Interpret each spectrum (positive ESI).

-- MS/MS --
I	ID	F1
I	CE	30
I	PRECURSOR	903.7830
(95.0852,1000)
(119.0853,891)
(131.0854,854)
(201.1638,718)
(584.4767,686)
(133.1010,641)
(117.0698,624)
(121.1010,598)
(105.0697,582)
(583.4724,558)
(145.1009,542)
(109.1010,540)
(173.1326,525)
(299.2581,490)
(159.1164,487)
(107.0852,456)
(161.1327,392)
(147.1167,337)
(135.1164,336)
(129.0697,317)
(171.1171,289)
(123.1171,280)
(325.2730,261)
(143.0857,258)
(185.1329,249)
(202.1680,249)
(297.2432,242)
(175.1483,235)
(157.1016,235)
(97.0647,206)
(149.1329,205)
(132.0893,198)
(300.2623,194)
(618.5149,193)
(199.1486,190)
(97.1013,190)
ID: Ion formula probably C56H104NO7+. The spectrum may be mixed. tR 19.9 min.

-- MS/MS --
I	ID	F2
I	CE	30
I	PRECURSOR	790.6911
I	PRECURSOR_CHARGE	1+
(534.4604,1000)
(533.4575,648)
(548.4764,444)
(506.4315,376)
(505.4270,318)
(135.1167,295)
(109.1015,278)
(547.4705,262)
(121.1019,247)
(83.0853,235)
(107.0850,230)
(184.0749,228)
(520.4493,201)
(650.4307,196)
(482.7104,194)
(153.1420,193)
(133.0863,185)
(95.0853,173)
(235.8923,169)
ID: Ion formula probably C49H92NO6+. This scan alone may not settle the call. tR 19.9 min.

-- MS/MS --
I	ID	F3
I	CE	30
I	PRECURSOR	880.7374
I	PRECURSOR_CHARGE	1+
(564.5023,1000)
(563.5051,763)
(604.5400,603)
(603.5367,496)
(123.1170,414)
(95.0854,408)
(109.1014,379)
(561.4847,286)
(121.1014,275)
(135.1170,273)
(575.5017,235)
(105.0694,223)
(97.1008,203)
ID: Ion formula C56H98NO6+; adduct and structure open. Likely class: Glycerolipids. This scan alone may not settle the call. Estimated probability 0.98. tR 19.9 min.
Annotated peaks: m/z 95.0854 C7H11+; m/z 97.1008 C7H13+; m/z 105.0694 C8H9+; m/z 109.1014 C8H13+; m/z 121.1014 C9H13+; m/z 123.1170 C9H15+; m/z 135.1170 C10H15+; m/z 563.5051 C39H65NO+•; m/z 575.5017 C37H67O4+; m/z 603.5367 C42H69NO+•; m/z 604.5400 C39H72O4+•

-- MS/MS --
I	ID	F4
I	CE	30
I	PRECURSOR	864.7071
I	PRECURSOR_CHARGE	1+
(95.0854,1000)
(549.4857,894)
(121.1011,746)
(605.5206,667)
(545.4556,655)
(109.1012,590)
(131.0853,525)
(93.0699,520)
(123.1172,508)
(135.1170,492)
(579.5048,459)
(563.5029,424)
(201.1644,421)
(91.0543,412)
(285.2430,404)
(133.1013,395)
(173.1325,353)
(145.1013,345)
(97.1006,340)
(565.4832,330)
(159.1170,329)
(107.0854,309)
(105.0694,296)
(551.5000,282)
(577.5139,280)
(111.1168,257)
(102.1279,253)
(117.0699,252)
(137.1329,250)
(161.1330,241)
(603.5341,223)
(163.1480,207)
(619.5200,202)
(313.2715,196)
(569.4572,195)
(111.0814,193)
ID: Ion formula probably C55H94NO6+. Estimated probability 0.57. tR 19.9 min.
Annotated peaks: m/z 91.0543 C7H7+; m/z 93.0699 C7H9+; m/z 95.0854 C7H11+; m/z 97.1006 C7H13+; m/z 105.0694 C8H9+; m/z 107.0854 C8H11+; m/z 109.1012 C8H13+; m/z 111.1168 C8H15+; m/z 117.0699 C9H9+; m/z 121.1011 C9H13+; m/z 123.1172 C9H15+; m/z 131.0853 C10H11+; m/z 133.1013 C10H13+; m/z 135.1170 C10H15+; m/z 137.1329 C10H17+; m/z 145.1013 C11H13+; m/z 159.1170 C12H15+; m/z 161.1330 C12H17+; m/z 163.1480 C12H19+; m/z 173.1325 C13H17+; m/z 545.4556 C35H61O4+; m/z 549.4857 C35H65O4+; m/z 563.5029 C36H67O4+; m/z 565.4832 C35H65O5+; m/z 603.5341 C39H71O4+

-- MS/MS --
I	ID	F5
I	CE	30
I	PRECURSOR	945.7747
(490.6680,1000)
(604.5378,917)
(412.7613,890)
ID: Ion formula probably C61H102NO6+. What was isolated is the M+1 isotope of that ion. tR 19.9 min.

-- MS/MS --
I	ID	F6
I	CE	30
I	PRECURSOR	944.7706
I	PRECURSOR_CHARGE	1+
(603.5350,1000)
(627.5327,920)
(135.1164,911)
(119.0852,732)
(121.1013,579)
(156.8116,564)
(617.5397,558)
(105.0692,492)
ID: Ion formula probably C61H102NO6+. tR 19.9 min.
Annotated peaks: m/z 105.0692 C8H9+; m/z 119.0852 C9H11+; m/z 121.1013 C9H13+; m/z 135.1164 C10H15+; m/z 603.5350 C39H71O4+; m/z 627.5327 C41H71O4+

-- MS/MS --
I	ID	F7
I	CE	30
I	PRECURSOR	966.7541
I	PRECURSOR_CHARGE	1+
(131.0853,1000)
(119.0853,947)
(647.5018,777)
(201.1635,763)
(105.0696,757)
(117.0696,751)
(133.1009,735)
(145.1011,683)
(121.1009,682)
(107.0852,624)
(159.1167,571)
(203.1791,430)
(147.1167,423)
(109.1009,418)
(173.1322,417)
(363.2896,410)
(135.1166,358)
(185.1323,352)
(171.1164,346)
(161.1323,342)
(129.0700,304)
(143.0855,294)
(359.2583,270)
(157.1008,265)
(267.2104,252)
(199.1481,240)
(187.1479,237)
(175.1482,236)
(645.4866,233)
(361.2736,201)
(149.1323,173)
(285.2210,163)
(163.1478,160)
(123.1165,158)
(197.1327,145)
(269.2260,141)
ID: C63H100NO6+; most likely C63H96O6 as [M+NH4]+. No structure assigned. Likely class: Glycerolipids. Estimated probability 1.00. tR 19.9 min.
Annotated peaks: m/z 105.0696 C8H9+; m/z 107.0852 C8H11+; m/z 109.1009 C8H13+; m/z 117.0696 C9H9+; m/z 119.0853 C9H11+; m/z 121.1009 C9H13+; m/z 123.1165 C9H15+; m/z 129.0700 C10H9+; m/z 131.0853 C10H11+; m/z 133.1009 C10H13+; m/z 135.1166 C10H15+; m/z 143.0855 C11H11+; m/z 145.1011 C11H13+; m/z 147.1167 C11H15+; m/z 149.1323 C11H17+; m/z 157.1008 C12H13+; m/z 159.1167 C12H15+; m/z 161.1323 C12H17+; m/z 163.1478 C12H19+; m/z 171.1164 C13H15+; m/z 173.1322 C13H17+; m/z 175.1482 C13H19+; m/z 185.1323 C14H17+; m/z 187.1479 C14H19+; m/z 197.1327 C15H17+; m/z 199.1481 C15H19+; m/z 201.1635 C15H21+; m/z 203.1791 C15H23+; m/z 267.2104 C20H27+; m/z 269.2260 C20H29+; m/z 285.2210 C20H29O+; m/z 359.2583 C23H35O3+; m/z 361.2736 C23H37O3+; m/z 363.2896 C23H39O3+; m/z 645.4866 C43H65O4+; m/z 647.5018 C43H67O4+

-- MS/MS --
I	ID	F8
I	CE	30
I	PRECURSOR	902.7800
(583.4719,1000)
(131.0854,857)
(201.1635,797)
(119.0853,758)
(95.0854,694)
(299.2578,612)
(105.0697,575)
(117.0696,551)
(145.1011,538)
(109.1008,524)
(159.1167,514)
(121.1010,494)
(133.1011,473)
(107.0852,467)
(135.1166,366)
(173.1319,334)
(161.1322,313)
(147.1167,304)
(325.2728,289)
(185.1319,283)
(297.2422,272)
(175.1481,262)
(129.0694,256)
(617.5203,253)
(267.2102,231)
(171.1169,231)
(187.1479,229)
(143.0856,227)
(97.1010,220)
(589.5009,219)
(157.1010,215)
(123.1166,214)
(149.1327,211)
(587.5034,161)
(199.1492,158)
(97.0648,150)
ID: Ion formula C56H104NO7+; adduct and structure open. Likely class: Glycerolipids. This scan alone may not settle the call. Estimated probability 0.97. The spectrum may be mixed. tR 19.9 min.
Annotated peaks: m/z 95.0854 C7H11+; m/z 97.0648 C6H9O+; m/z 97.1010 C7H13+; m/z 105.0697 C8H9+; m/z 107.0852 C8H11+; m/z 109.1008 C8H13+; m/z 117.0696 C9H9+; m/z 119.0853 C9H11+; m/z 121.1010 C9H13+; m/z 123.1166 C9H15+; m/z 129.0694 C10H9+; m/z 131.0854 C10H11+; m/z 133.1011 C10H13+; m/z 135.1166 C10H15+; m/z 143.0856 C11H11+; m/z 145.1011 C11H13+; m/z 147.1167 C11H15+; m/z 149.1327 C11H17+; m/z 157.1010 C12H13+; m/z 159.1167 C12H15+; m/z 161.1322 C12H17+; m/z 171.1169 C13H15+; m/z 173.1319 C13H17+; m/z 175.1481 C13H19+; m/z 185.1319 C14H17+; m/z 187.1479 C14H19+; m/z 201.1635 C15H21+; m/z 267.2102 C20H27+; m/z 297.2422 C18H33O3+; m/z 299.2578 C18H35O3+; m/z 325.2728 C20H37O3+; m/z 587.5034 C38H67O4+

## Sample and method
Organism or sample type: Caenorhabditis elegans
MS platform: Thermo Orbitrap ID-X Tribrid
Genotype: wild type
Time: day 1 adult
Material: whole worms (day 1 adults)
Method: positive mode lipidomics, C18
Medium: NGM plates with OP50, 51 mM NaCl
This injection: sample source: C.Elegans tissue
Project: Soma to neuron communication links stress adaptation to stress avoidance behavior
